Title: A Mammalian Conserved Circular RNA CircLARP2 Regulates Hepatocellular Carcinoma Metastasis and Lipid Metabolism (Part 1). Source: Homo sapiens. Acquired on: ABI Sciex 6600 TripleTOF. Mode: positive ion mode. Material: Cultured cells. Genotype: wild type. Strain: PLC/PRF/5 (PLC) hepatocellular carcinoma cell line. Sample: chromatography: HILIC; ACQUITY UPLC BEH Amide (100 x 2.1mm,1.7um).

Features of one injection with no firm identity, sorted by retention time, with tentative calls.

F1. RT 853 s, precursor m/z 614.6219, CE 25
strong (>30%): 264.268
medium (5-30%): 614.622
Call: Likely formula C42H83NO3 ([M+H-2H2O]+, ion C42H80NO+).
Annotated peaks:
264.268: C18H34N+
614.622: C42H80NO+ (precursor)

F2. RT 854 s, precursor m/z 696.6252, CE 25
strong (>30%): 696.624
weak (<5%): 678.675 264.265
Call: The ion is C44H83NNaO3+. This ion alone may not settle the call.

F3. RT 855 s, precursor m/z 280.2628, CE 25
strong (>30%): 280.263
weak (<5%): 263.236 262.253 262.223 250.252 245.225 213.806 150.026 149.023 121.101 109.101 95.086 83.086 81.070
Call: A weak lead: SPB 18:2;O2, C18H35NO2, [M+H-H2O]+.
Annotated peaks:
81.070: C6H9+
83.086: C6H11+
95.086: C7H11+
109.101: C8H13+
121.101: C9H13+
245.225: C18H29+ (H2O + NH3 lost)
262.253: C18H32N+ (H2O lost)
263.236: C18H31O+ (NH3 lost)
280.263: C18H34NO+ (precursor)
